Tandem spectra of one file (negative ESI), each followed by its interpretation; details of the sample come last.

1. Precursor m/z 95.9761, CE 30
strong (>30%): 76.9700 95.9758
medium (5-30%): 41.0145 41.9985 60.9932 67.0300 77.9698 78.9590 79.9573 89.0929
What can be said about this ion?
Ion formula probably H2NO3S-. Possibly formed in the source. The spectrum may be mixed. Eluted at 1.7 min.

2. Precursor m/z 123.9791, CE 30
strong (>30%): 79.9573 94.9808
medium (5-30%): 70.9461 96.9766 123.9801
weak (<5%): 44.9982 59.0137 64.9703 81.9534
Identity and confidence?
Likely formula C2H4O4S ([M-H]-, ion C2H3O4S-). What was isolated is the M+1 isotope of that ion. Confidence 0.88. The spectrum may be mixed. Eluted at 1.7 min.

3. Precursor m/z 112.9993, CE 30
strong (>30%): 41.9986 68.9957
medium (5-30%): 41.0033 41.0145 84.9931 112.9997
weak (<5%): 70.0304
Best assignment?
Likely formula C3H2N2O3 ([M-H]-, ion C3HN2O3-). The spectrum may be mixed. Eluted at 1.7 min.

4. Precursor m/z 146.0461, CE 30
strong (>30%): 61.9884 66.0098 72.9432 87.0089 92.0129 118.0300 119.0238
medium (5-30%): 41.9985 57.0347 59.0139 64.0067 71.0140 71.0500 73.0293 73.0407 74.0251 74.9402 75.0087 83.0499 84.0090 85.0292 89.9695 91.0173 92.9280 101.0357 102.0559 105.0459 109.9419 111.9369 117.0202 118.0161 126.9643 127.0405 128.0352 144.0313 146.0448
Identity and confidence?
Ion formula C5H8NO4-; adduct and structure open. The spectrum may be mixed. Eluted at 1.7 min.

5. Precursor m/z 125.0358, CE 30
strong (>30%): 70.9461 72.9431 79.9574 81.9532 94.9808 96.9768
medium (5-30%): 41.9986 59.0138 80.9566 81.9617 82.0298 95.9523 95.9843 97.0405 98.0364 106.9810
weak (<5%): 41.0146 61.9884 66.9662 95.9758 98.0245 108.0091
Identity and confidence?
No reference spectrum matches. No formula scored well. Low-mass fragments fit 97.0405 C4H5N2O-, 82.0298 C4H4NO-. The spectrum may be mixed. Eluted at 1.8 min.

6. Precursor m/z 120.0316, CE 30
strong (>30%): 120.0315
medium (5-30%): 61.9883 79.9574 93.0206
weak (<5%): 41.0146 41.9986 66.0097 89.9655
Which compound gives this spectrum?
Ion formula probably C4H2N5-. Eluted at 1.8 min.

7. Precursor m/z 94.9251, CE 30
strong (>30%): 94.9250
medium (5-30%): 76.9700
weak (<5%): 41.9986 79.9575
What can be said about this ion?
Likely inorganic or metal-containing ion. Confidence 0.80. Eluted at 1.7 min.

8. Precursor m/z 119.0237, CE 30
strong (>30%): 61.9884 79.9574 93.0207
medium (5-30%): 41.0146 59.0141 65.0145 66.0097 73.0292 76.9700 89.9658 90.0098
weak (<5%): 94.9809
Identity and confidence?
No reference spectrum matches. No formula scored well. Low-mass fragments fit 73.0292 C3H5O2-, 59.0141 C2H3O2-. The spectrum may be mixed. Eluted at 1.8 min.

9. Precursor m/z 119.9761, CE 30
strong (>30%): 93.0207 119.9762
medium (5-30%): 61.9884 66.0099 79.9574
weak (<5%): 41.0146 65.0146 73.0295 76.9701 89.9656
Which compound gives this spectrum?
Ion formula C2H2NO3S-; adduct and structure open. Confidence 0.99. The spectrum may be mixed. Eluted at 1.7 min.
Peaks: m/z 76.9701 CHO2S- loss of HNCO | m/z 89.9656 CNO2S- loss of CH2O | m/z 119.9762 C2H2NO3S- (precursor)

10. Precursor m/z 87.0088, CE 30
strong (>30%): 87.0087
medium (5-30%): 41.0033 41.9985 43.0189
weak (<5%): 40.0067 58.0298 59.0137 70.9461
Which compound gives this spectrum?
Ion formula C3H3O3-; adduct and structure open. A better scan would help confirm this. Confidence 0.98. Eluted at 1.7 min.
Peaks: m/z 41.0033 C2HO- loss of CH2O2 | m/z 43.0189 C2H3O- loss of CO2 | m/z 59.0137 C2H3O2- loss of CO | m/z 87.0087 C3H3O3- (precursor)

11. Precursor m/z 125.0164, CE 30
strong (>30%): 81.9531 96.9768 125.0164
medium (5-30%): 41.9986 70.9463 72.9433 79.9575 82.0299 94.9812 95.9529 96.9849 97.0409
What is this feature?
Likely inorganic or metal-containing ion. Confidence 0.80. Eluted at 1.7 min.

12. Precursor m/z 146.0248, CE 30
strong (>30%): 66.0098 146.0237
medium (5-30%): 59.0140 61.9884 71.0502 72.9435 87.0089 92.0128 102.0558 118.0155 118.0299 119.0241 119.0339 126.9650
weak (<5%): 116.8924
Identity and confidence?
Ion formula probably C8H4NO2-. The spectrum may be mixed. Eluted at 1.7 min.

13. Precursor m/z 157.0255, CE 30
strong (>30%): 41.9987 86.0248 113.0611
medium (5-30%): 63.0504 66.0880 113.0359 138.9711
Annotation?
Ion formula probably C5H5N2O4-. The spectrum may be mixed. Eluted at 1.8 min.

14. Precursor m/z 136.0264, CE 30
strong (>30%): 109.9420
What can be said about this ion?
Likely formula C4H3N5O ([M-H]-, ion C4H2N5O-). The spectrum may be mixed. Eluted at 1.8 min.

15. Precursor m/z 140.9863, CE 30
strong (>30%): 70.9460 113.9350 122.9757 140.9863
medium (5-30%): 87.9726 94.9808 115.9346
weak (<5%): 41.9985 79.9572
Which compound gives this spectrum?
Ion formula probably C2H5O5S-. Eluted at 1.7 min.

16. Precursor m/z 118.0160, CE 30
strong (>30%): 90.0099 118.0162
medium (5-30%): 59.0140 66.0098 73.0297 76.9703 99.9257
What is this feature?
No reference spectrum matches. No formula scored well. Low-mass fragments fit 59.0140 C2H3O2-. The spectrum may be mixed. Eluted at 1.7 min.

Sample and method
Mass spectrometer: Thermo Orbitrap Exploris 120
Run type: pooled QC
This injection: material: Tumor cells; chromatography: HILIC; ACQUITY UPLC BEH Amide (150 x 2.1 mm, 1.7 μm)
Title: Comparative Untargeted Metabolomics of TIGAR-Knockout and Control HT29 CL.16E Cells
